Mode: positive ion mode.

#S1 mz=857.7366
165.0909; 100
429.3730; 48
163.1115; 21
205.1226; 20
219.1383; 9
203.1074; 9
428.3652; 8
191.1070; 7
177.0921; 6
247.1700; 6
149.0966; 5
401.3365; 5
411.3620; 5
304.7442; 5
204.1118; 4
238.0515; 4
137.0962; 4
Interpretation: Low-mass fragments fit 165.0909 C10H13O2+, 163.1115 C11H15O+. Observed at 16.6 min.

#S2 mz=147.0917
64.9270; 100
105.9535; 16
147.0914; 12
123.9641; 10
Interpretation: Tentative composition C9H11N2+. This spectrum alone may not be enough to confirm it. Much of the strong signal is not assigned to this ion. Observed at 16.2 min.

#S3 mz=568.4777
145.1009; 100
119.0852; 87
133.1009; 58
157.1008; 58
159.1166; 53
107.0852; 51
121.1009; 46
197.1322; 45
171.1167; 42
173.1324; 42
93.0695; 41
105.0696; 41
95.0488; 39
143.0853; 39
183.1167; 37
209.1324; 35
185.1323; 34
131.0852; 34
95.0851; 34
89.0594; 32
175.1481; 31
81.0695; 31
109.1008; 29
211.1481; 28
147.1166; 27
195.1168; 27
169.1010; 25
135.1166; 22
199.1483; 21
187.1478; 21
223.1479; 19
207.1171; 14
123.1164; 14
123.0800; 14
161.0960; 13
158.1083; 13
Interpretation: Tentative composition C30H66NO8+. This spectrum alone may not be enough to confirm it. (p = 0.54). Observed at 16.4 min.
Peak formulas, by exact mass: m/z 81.0695 C6H9+; m/z 93.0695 C7H9+; m/z 95.0488 C6H7O+; m/z 95.0851 C7H11+; m/z 105.0696 C8H9+; m/z 107.0852 C8H11+; m/z 109.1008 C8H13+; m/z 119.0852 C9H11+; m/z 121.1009 C9H13+; m/z 123.0800 C8H11O+; m/z 123.1164 C9H15+; m/z 131.0852 C10H11+; m/z 133.1009 C10H13+; m/z 135.1166 C10H15+; m/z 143.0853 C11H11+; m/z 145.1009 C11H13+; m/z 147.1166 C11H15+; m/z 157.1008 C12H13+; m/z 158.1083 C12H14+•; m/z 159.1166 C12H15+; m/z 161.0960 C11H13O+; m/z 169.1010 C13H13+; m/z 171.1167 C13H15+; m/z 173.1324 C13H17+; m/z 175.1481 C13H19+; m/z 183.1167 C14H15+; m/z 185.1323 C14H17+; m/z 187.1478 C14H19+; m/z 195.1168 C15H15+; m/z 197.1322 C15H17+; m/z 199.1483 C15H19+; m/z 209.1324 C16H17+; m/z 211.1481 C16H19+; m/z 223.1479 C17H19+
Candidates for C30H62O8 [M+NH4]+, with the chance of each: CCCCCCCCCCCCCCCCOCCOCCOCCOCCOCCOCCOCCO 12%; something else 88%

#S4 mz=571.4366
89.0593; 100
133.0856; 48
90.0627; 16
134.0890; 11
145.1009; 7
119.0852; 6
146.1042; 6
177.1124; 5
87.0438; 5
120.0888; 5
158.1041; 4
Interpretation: Low-mass fragments fit 145.1009 C11H13+, 133.0856 C6H13O3+, 119.0852 C9H11+, 89.0593 C4H9O2+, 87.0438 C4H7O2+. Observed at 16.0 min.

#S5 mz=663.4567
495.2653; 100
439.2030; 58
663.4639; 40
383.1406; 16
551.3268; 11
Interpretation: Likely Tris(2,4-di-tert-butylphenyl)phosphate, CC(C)(C)c1ccc(OP(=O)(Oc2ccc(C(C)(C)C)cc2C(C)(C)C)Oc2ccc(C(C)(C)C)cc2C(C)(C)C)c(C(C)(C)C)c1 or a close isomer (C42H63O4P, [M+H]+). (p = 0.83). Observed at 16.5 min.
Peak formulas, by exact mass: m/z 383.1406 C22H24O4P+; m/z 439.2030 C26H32O4P+; m/z 495.2653 C30H40O4P+; m/z 551.3268 C34H48O4P+
Candidates for C42H63O4P [M+H]+, with the chance of each: Tris(2,4-di-tert-butylphenyl)phosphate, CC(C)(C)c1ccc(OP(=O)(Oc2ccc(C(C)(C)C)cc2C(C)(C)C)Oc2ccc(C(C)(C)C)cc2C(C)(C)C)c(C(C)(C)C)c1 43%; tris(3,5-ditert-butylphenyl) phosphate, CC(C)(C)c1cc(OP(=O)(Oc2cc(C(C)(C)C)cc(C(C)(C)C)c2)Oc2cc(C(C)(C)C)cc(C(C)(C)C)c2)cc(C(C)(C)C)c1 3%; something else 54%

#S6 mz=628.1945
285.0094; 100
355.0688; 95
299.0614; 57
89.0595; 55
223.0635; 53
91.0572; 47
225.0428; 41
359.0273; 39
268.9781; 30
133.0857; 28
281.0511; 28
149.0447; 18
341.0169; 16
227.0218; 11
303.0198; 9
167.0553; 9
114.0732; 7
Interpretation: Low-mass fragments fit 133.0857 C6H13O3+, 89.0595 C4H9O2+. Observed at 16.1 min.

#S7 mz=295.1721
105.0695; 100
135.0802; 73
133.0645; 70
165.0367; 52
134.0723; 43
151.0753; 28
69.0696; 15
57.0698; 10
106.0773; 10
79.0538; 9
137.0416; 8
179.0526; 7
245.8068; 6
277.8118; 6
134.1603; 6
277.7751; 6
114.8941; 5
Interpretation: Tentative composition C17H27O2S+. (p = 0.79). Observed at 16.4 min.
Peak formulas, by exact mass: m/z 57.0698 C4H9+; m/z 69.0696 C5H9+; m/z 79.0538 C6H7+; m/z 105.0695 C8H9+; m/z 133.0645 C9H9O+; m/z 134.0723 C9H10O+•; m/z 135.0802 C9H11O+; m/z 137.0416 C8H9S+; m/z 151.0753 C9H11O2+; m/z 165.0367 C9H9OS+; m/z 179.0526 C10H11OS+

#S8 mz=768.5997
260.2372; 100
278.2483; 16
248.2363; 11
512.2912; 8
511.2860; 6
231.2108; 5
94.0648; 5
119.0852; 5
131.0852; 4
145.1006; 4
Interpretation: A weak lead: HexCer 38:3;O3, C44H81NO9, [M+H]+. (p = 0.81). Observed at 16.3 min.
Peak formulas, by exact mass: m/z 94.0648 C6H8N+; m/z 119.0852 C9H11+; m/z 131.0852 C10H11+; m/z 145.1006 C11H13+; m/z 231.2108 C17H27+; m/z 248.2363 C17H30N+; m/z 260.2372 C18H30N+

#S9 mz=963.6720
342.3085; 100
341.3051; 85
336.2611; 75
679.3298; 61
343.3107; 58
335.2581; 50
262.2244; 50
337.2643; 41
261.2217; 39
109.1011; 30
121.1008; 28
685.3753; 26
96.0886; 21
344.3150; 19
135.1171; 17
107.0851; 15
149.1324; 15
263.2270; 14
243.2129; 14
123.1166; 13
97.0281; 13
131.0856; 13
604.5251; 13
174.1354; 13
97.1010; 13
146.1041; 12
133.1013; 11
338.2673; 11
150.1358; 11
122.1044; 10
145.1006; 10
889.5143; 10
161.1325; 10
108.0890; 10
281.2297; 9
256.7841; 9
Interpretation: Low-mass fragments fit 161.1325 C12H17+, 149.1324 C11H17+, 145.1006 C11H13+, 135.1171 C10H15+, 133.1013 C10H13+, 131.0856 C10H11+, 123.1166 C9H15+, 121.1008 C9H13+, 109.1011 C8H13+, 107.0851 C8H11+, 97.1010 C7H13+, 97.0281 C5H5O2+. Observed at 16.4 min.

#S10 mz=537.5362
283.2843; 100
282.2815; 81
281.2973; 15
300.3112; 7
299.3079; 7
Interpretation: Tentative composition C34H69N2O2+. This scan alone may not settle the call. Observed at 16.6 min.

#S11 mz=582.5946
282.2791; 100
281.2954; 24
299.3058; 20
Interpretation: [M+NH4]+ of C36H72N2O2; a weak lead is N-[2-(hexadecanoylamino)ethyl]octadecanamide, CCCCCCCCCCCCCCCCCC(=O)NCCNC(=O)CCCCCCCCCCCCCCC or something close to it. (p = 0.50). Observed at 16.5 min.
Peak formulas, by exact mass: m/z 281.2954 C18H37N2+; m/z 282.2791 C18H36NO+; m/z 299.3058 C18H39N2O+
Candidates for C36H72N2O2 [M+NH4]+, with the chance of each: N-[2-(hexadecanoylamino)ethyl]octadecanamide, CCCCCCCCCCCCCCCCCC(=O)NCCNC(=O)CCCCCCCCCCCCCCC 39%; something else 61%

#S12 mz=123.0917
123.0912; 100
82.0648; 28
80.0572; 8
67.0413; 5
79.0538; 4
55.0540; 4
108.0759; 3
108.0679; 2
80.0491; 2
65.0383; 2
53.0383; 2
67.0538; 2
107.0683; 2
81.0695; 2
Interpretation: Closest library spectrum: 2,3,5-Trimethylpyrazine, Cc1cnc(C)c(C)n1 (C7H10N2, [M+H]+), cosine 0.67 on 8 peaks; too weak to name it. Ranked ion formulas (unconfirmed): C7H11N2+, score 0.47. Low-mass fragments fit 82.0648 C5H8N+, 81.0695 C6H9+, 80.0491 C5H6N+, 79.0538 C6H7+, 67.0538 C5H7+, 65.0383 C5H5+, 55.0540 C4H7+, 53.0383 C4H5+. Observed at 16.0 min.

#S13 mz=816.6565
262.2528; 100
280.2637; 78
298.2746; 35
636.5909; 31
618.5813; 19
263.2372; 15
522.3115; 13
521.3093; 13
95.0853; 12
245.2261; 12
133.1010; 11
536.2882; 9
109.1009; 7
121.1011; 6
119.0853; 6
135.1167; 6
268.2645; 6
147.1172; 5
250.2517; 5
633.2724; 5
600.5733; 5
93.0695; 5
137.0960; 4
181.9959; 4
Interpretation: Probably HexCer 40:1;O4, C46H89NO10, as [M+H]+. (p = 0.90). Observed at 16.3 min.
Peak formulas, by exact mass: m/z 93.0695 C7H9+; m/z 95.0853 C7H11+; m/z 109.1009 C8H13+; m/z 119.0853 C9H11+; m/z 121.1011 C9H13+; m/z 133.1010 C10H13+; m/z 135.1167 C10H15+; m/z 137.0960 C9H13O+; m/z 147.1172 C11H15+; m/z 245.2261 C18H29+; m/z 250.2517 C17H32N+; m/z 262.2528 C18H32N+; m/z 263.2372 C18H31O+; m/z 280.2637 C18H34NO+; m/z 618.5813 C40H76NO3+; m/z 636.5909 C40H78NO4+

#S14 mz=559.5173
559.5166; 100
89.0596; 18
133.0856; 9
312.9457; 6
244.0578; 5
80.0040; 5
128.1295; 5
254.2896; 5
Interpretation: C34H68N2NaO2+; most likely C34H68N2O2 as [M+Na]+. No structure assigned. This ion alone may not settle the call. (p = 0.78). Observed at 16.1 min.

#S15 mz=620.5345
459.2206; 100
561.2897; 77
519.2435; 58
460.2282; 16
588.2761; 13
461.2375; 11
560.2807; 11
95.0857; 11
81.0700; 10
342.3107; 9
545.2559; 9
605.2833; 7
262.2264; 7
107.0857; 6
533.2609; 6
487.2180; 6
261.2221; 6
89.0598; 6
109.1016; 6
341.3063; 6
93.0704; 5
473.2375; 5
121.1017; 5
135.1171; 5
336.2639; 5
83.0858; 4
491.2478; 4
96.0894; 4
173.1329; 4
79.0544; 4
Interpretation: Ion formula C39H71O5+; adduct and structure open. The selected precursor is its M+1 isotope peak. Observed at 16.5 min.

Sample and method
Source: Piper fimbriulatum
Method: Orbitrap ID-X, LC-MS/MS
Study: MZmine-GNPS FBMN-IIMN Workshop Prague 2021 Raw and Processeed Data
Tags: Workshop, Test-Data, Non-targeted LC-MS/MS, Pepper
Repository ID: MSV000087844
